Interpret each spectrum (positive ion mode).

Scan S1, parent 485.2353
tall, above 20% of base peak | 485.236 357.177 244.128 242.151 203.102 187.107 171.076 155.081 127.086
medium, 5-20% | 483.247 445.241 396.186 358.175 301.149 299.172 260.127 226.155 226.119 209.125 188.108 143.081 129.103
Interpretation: Low-mass fragments fit 171.076 C7H11N2O3+, 155.081 C7H11N2O2+, 143.081 C6H11N2O2+, 127.086 C6H11N2O+. No formula scored well. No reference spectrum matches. RT = 1.3 min

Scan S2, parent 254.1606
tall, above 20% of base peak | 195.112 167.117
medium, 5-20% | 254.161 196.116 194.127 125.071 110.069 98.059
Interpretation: [M+H]+ of C11H19N5O2; a weak lead is Verpacamide A, NC(N)=NCCCC1NC(=O)C2CCCN2C1=O or something close to it. Likely class: Carboxylic acids and derivatives. A better scan would help confirm this. Confidence 0.62. RT = 1.4 min.
Possible structures for C11H19N5O2 [M+H]+ (probability): Verpacamide A, NC(N)=NCCCC1NC(=O)C2CCCN2C1=O 0.62; not listed 0.38
Assigned peaks: 98.059 = C5H8NO+; 125.071 = C6H9N2O+; 167.117 = C9H15N2O+; 195.112 = C10H15N2O2+; 254.161 = C11H20N5O2+ precursor

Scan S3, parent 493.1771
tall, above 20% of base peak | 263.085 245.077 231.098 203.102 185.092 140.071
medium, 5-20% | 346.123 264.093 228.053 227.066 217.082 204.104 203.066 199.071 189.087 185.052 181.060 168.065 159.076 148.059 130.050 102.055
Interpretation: C18H29N4O12+; most likely C18H28N4O12 as [M+H]+. No structure assigned. Likely class: Polypeptides. Confidence 0.90. RT = 1.4 min.
Possible structures for C18H28N4O12 [M+H]+ (probability): CC(O)C(N)C(=O)NC(CCC(=O)O)C(=O)NC(CC(=O)O)C(=O)NC(CCC(=O)O)C(=O)O (in silico) 0.12; not listed 0.88
Assigned peaks: 102.055 = C4H8NO2+; 130.050 = C5H8NO3+; 140.071 = C7H10NO2+; 148.059 = C5H10NO4+; 159.076 = C6H11N2O3+; 168.065 = C8H10NO3+; 181.060 = C8H9N2O3+; 185.092 = C8H13N2O3+; 189.087 = C7H13N2O4+; 199.071 = C8H11N2O4+; 203.066 = C7H11N2O5+; 203.102 = C8H15N2O4+; 217.082 = C8H13N2O5+; 227.066 = C9H11N2O5+; 231.098 = C9H15N2O5+; 245.077 = C9H13N2O6+; 346.123 = C13H20N3O8+

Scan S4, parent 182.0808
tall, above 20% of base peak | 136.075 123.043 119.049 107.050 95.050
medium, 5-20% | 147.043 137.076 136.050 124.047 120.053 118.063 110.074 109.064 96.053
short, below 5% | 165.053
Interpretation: Tentatively Tyrosine, NC(Cc1ccc(O)cc1)C(=O)O (C9H11NO3, [M+H]+). The call may need more than this one scan. Confidence 0.51. RT = 1.4 min.
Possible structures for C9H11NO3 [M+H]+ (probability): Tyrosine, NC(Cc1ccc(O)cc1)C(=O)O 0.51; not listed 0.49
Assigned peaks: 107.050 = C7H7O+; 109.064 = C7H9O+; 119.049 = C8H7O+; 123.043 = C7H7O2+; 136.075 = C8H10NO+; 147.043 = C9H7O2+; 165.053 = C9H9O3+

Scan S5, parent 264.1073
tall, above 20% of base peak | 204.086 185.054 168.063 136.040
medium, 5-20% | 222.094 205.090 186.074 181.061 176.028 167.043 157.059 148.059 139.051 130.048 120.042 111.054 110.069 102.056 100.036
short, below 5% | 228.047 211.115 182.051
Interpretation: Ion formula C10H18NO7+; adduct and structure open. A better scan would help confirm this. RT = 1.4 min

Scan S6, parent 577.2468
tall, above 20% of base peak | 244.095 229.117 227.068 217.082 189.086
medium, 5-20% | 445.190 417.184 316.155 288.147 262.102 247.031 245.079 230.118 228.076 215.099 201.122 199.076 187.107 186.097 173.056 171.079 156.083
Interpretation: C22H37N6O12+; most likely C22H36N6O12 as [M+H]+. No structure assigned. Likely class: Carboxylic acids and derivatives. Confidence 0.89. RT = 1.5 min.
Assigned peaks: 171.079 = C10H9N3+•; 173.056 = C7H5N6+; 186.097 = C6H12N5O2+; 187.107 = C8H15N2O3+; 189.086 = C7H13N2O4+; 201.122 = C9H17N2O3+; 227.068 = C12H9N3O2+•; 228.076 = C12H10N3O2+; 229.117 = C10H17N2O4+; 244.095 = C14H14NO3+; 262.102 = C9H16N3O6+; 316.155 = C19H18N5+; 445.190 = C18H29N4O9+

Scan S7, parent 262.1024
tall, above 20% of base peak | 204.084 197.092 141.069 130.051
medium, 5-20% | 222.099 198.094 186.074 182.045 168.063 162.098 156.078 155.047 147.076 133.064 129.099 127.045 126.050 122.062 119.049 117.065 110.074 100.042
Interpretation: Best ion formula, uncertain: C9H16N3O6+. The call may need more than this one scan. RT = 1.5 min

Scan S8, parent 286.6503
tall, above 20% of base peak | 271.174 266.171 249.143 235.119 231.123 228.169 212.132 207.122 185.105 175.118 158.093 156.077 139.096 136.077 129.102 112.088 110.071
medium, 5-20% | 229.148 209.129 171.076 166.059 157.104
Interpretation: No formula scored well. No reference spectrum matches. RT = 1.6 min

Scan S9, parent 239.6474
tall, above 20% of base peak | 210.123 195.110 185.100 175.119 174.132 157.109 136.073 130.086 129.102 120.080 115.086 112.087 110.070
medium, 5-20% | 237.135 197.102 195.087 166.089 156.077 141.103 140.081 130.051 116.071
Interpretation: No formula scored well. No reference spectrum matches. RT = 1.6 min

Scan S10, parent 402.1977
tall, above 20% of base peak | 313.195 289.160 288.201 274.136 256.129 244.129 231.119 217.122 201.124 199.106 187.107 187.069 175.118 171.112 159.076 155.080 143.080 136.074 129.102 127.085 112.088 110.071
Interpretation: Low-mass fragments fit 171.112 C8H15N2O2+, 159.076 C6H11N2O3+, 129.102 C6H13N2O+, 110.071 C5H8N3+. Often a marker: 110.071 (histidine immonium); isomers are possible. No formula scored well. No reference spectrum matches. RT = 1.6 min

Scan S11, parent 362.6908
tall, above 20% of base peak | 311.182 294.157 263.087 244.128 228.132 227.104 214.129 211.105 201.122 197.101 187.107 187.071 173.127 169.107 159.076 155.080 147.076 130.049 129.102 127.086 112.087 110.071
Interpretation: Low-mass fragments fit 159.076 C6H11N2O3+, 147.076 C5H11N2O3+, 130.049 C5H8NO3+, 129.102 C6H13N2O+, 127.086 C6H11N2O+, 110.071 C5H8N3+. Often a marker: 110.071 (histidine immonium); isomers are possible. No formula scored well. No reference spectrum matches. RT = 1.6 min

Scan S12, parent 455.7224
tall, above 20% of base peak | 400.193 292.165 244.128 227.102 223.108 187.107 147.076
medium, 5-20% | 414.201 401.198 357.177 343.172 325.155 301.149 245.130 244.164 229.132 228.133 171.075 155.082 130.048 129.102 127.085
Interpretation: Low-mass fragments fit 147.076 C5H11N2O3+, 129.102 C6H13N2O+. No formula scored well. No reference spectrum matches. RT = 1.7 min

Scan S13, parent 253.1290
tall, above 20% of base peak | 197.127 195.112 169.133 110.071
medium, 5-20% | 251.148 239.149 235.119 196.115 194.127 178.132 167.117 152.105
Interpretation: [M+H]+ of C11H16N4O3; a weak lead is Pro-His, O=C(O)C(Cc1cnc[nH]1)NC(=O)C1CCCN1 or something close to it. Confidence 0.51. RT = 1.7 min.
Possible structures for C11H16N4O3 [M+H]+ (probability): Pro-His, O=C(O)C(Cc1cnc[nH]1)NC(=O)C1CCCN1 0.39; Histidylproline, NC(Cc1c[nH]cn1)C(=O)N1CCCC1C(=O)O 0.06; not listed 0.55
Assigned peaks: 110.071 = C5H8N3+; 167.117 = C9H15N2O+; 169.133 = C9H17N2O+; 178.132 = C10H16N3+; 194.127 = C10H16N3O+; 195.112 = C10H15N2O2+; 197.127 = C10H17N2O2+; 235.119 = C11H15N4O2+

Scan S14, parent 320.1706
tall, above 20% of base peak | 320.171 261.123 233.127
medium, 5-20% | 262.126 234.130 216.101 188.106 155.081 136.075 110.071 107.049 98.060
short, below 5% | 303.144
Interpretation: [M+H]+ of C15H21N5O3; a weak lead is N=C(N)NCCCC1NC(=O)C(Cc2ccc(O)cc2)NC1=O or something close to it. Confidence 0.66. RT = 1.8 min.
Possible structures for C15H21N5O3 [M+H]+ (probability): N=C(N)NCCCC1NC(=O)C(Cc2ccc(O)cc2)NC1=O 0.66; not listed 0.34
Assigned peaks: 98.060 = C5H8NO+; 107.049 = C7H7O+; 110.071 = C5H8N3+; 136.075 = C8H10NO+; 155.081 = C7H11N2O2+; 188.106 = C12H14NO+; 216.101 = C13H14NO2+; 233.127 = C13H17N2O2+; 261.123 = C14H17N2O3+; 303.144 = C15H19N4O3+; 320.171 = C15H22N5O3+ precursor

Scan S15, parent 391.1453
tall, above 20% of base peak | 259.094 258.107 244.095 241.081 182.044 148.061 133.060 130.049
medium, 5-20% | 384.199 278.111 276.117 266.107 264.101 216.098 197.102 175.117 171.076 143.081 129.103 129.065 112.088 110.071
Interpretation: [M+H]+ of C14H22N4O9; a weak lead is Glu-Glu-Asn, NC(=O)CC(NC(=O)C(CCC(=O)O)NC(=O)C(N)CCC(=O)O)C(=O)O or something close to it. Confidence 0.51. RT = 1.8 min.
Assigned peaks: 110.071 = C5H8N3+; 129.065 = C5H9N2O2+; 129.103 = C6H13N2O+; 130.049 = C5H8NO3+; 133.060 = C4H9N2O3+; 143.081 = C6H11N2O2+; 171.076 = C7H11N2O3+; 182.044 = C8H8NO4+; 216.098 = C8H14N3O4+; 241.081 = C10H13N2O5+; 244.095 = C12H12N4O2+•; 258.107 = C10H16N3O5+; 259.094 = C13H13N3O3+•

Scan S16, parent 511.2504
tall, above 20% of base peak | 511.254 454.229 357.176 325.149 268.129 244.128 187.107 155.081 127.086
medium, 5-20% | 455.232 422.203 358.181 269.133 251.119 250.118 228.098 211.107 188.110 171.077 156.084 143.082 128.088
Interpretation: [M+H]+ of C22H34N6O8; a weak lead is CC(NC(=O)C1CCCN1C(=O)CNC(=O)C1CC(O)CN1C(=O)C1CCCN1C(=O)CN)C(=O)O or something close to it. Likely class: Polypeptides. Confidence 0.57. RT = 1.8 min.
Possible structures for C22H34N6O8 [M+H]+ (probability): CC(NC(=O)C1CCCN1C(=O)CNC(=O)C1CC(O)CN1C(=O)C1CCCN1C(=O)CN)C(=O)O 0.57; not listed 0.43
Assigned peaks: 127.086 = C6H11N2O+; 143.082 = C6H11N2O2+; 155.081 = C7H11N2O2+; 171.077 = C7H11N2O3+; 187.107 = C8H15N2O3+; 211.107 = C10H15N2O3+; 228.098 = C11H16O5+•; 244.128 = C10H18N3O4+; 250.118 = C12H16N3O3+; 268.129 = C12H18N3O4+; 325.149 = C14H21N4O5+; 357.176 = C15H25N4O6+; 422.203 = C19H28N5O6+; 511.254 = C22H35N6O8+ precursor

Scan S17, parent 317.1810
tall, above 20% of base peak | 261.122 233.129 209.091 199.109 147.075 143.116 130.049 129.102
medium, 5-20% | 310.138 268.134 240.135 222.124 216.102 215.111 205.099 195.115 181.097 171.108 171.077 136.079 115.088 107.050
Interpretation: Low-mass fragments fit 130.049 C5H8NO3+, 129.102 C6H13N2O+. No formula scored well. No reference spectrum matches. RT = 1.8 min

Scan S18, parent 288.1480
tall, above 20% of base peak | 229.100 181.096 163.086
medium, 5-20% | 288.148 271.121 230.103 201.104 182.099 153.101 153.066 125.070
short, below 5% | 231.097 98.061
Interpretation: C11H22N5O2S+; most likely C11H21N5O2S as [M+H]+. No structure assigned. Confidence 0.90. RT = 1.9 min.
Possible structures for C11H21N5O2S [M+H]+ (probability): CSCCC1NC(=O)C(CCCNC(=N)N)NC1=O (in silico) 0.20; not listed 0.80
Assigned peaks: 98.061 = C5H8NO+; 125.070 = C6H9N2O+; 153.066 = C7H9N2O2+; 153.101 = C8H13N2O+; 163.086 = C9H11N2O+; 181.096 = C9H13N2O2+; 229.100 = C10H17N2O2S+; 271.121 = C11H19N4O2S+; 288.148 = C11H22N5O2S+ precursor

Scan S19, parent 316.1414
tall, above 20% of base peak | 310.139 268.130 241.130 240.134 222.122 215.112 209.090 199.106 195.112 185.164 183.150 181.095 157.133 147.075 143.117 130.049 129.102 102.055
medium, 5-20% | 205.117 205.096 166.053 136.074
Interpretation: Low-mass fragments fit 157.133 C8H17N2O+, 129.102 C6H13N2O+, 102.055 C4H8NO2+. No formula scored well. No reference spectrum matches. RT = 1.9 min

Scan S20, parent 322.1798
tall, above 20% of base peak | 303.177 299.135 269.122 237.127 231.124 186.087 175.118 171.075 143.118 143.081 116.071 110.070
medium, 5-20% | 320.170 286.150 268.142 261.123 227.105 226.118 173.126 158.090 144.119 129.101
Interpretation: Low-mass fragments fit 143.118 C7H15N2O+, 143.081 C6H11N2O2+, 116.071 C5H10NO2+, 110.070 C5H8N3+. Often a marker: 110.070 (histidine immonium); isomers are possible. No formula scored well. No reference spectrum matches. RT = 1.9 min

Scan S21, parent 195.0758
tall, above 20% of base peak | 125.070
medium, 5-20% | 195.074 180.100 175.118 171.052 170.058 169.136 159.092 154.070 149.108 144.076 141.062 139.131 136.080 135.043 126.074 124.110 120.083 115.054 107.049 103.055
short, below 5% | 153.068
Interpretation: Best ion formula, uncertain: C9H11N2O3+. Confidence 0.81. RT = 2.0 min.
Assigned peaks: 107.049 = C7H7O+; 125.070 = C6H9N2O+; 135.043 = C8H7O2+; 195.074 = C9H11N2O3+ precursor

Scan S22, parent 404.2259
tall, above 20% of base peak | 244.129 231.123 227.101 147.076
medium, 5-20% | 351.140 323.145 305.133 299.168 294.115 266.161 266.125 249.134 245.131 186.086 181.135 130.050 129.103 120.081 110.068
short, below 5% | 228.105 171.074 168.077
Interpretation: Low-mass fragments fit 147.076 C5H11N2O3+, 120.081 C8H10N+. No formula scored well. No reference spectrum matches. RT = 2.0 min

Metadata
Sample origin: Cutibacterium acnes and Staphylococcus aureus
Mass spectrometer: maXis
Preparation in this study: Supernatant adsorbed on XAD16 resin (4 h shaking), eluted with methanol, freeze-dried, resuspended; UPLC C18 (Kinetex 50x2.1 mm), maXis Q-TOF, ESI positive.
Material: culture supernatant XAD16 extract
Method: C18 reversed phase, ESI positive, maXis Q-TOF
Setting: anaerobic culture
Treatment: coculture
Strain: KPA171202 and JE2
Medium: BHI liquid medium
Data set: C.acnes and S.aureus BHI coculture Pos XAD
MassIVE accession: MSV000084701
